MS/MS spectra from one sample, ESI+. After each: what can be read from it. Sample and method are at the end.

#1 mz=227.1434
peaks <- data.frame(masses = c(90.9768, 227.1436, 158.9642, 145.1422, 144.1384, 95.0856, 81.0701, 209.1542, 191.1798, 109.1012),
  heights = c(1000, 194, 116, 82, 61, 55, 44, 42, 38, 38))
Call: Ion formula C16H19O+; adduct and structure open. This scan alone may not settle the call. Much of the strong signal is not assigned to this ion. It comes off at 10.0 min.

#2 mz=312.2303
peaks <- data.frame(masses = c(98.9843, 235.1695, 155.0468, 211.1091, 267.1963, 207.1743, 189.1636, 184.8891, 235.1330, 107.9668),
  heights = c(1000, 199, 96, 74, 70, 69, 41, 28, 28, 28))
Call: Best ion formula, uncertain: C14H35NO4P+. It comes off at 10.1 min.
Possible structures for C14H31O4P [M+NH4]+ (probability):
- dibutyl hexyl phosphate, CCCCCCOP(=O)(OCCCC)OCCCC, p=0.11
- butyl ethyl octyl phosphate, CCCCCCCCOP(=O)(OCC)OCCCC, p=0.04
- something else, p=0.85
Peak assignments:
- m/z 98.9843 H4O4P+
- m/z 155.0468 C4H12O4P+ (C10H23N lost)
- m/z 207.1743 C14H23O+ (H12NO3P lost)
- m/z 211.1091 C8H20O4P+ (C6H15N lost)

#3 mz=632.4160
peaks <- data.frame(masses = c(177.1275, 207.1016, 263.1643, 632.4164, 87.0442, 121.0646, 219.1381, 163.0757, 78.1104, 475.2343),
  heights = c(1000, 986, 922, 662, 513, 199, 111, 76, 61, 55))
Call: Ion C36H58NO8+, likely [M+NH4]+ of C36H54O8; structure open. It comes off at 10.6 min.
Possible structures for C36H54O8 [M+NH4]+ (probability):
- Cc1cc(CCC(=O)OCCOCCCCOCCOC(=O)CCc2cc(C)c(O)c(C(C)(C)C)c2)cc(C(C)(C)C)c1O (in silico), p=0.16
- something else, p=0.84
Peak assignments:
- m/z 87.0442 C4H7O2+
- m/z 121.0646 C8H9O+
- m/z 163.0757 C10H11O2+
- m/z 177.1275 C12H17O+
- m/z 207.1016 C12H15O3+
- m/z 219.1381 C14H19O2+
- m/z 263.1643 C16H23O3+
- m/z 475.2343 C26H35O8+ (C10H23N lost)
- m/z 632.4164 C36H58NO8+ (precursor)

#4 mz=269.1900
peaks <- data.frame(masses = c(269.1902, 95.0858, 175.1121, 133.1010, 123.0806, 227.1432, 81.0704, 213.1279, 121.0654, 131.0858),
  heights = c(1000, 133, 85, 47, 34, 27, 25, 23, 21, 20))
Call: Ion formula C19H25O+; adduct and structure open. This scan alone may not settle the call. It comes off at 10.7 min.
Peak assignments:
- m/z 81.0704 C6H9+ (C13H16O lost)
- m/z 95.0858 C7H11+ (C12H14O lost)
- m/z 121.0654 C8H9O+ (C11H16 lost)
- m/z 123.0806 C8H11O+ (C11H14 lost)
- m/z 131.0858 C10H11+ (C9H14O lost)
- m/z 133.1010 C10H13+ (C9H12O lost)
- m/z 175.1121 C12H15O+ (C7H10 lost)
- m/z 213.1279 C15H17O+ (C4H8 lost)
- m/z 227.1432 C16H19O+ (C3H6 lost)
- m/z 269.1902 C19H25O+ (precursor)

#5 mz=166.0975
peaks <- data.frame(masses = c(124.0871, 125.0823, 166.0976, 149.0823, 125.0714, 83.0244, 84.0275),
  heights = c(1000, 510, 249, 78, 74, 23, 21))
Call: Ion C8H12N3O+, likely [M+H]+ of C8H11N3O; structure open. It comes off at 12.8 min.
Possible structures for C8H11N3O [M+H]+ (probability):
- N-(2,5-dimethylpyrimidin-4-yl)acetamide, CC(=O)Nc1nc(C)ncc1C (in silico), p=0.09
- CC(=O)Nc1cnc(C)nc1C (in silico), p=0.04
- CC(=O)Nc1nc(C)cnc1C (in silico), p=0.04
- something else, p=0.83
Peak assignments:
- m/z 124.0871 C6H10N3+ (C2H2O lost)
- m/z 125.0714 C6H9N2O+ (C2H3N lost)
- m/z 166.0976 C8H12N3O+ (precursor)

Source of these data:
Source given for the study: Ocean Environmental Samples
Mass spectrometer: Q Exactive
Study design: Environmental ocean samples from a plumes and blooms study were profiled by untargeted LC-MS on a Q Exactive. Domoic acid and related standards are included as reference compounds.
Sample metadata: method: Q Exactive LC-MS
Study: 220420 PlumesBlooms EnvMetabOrbi
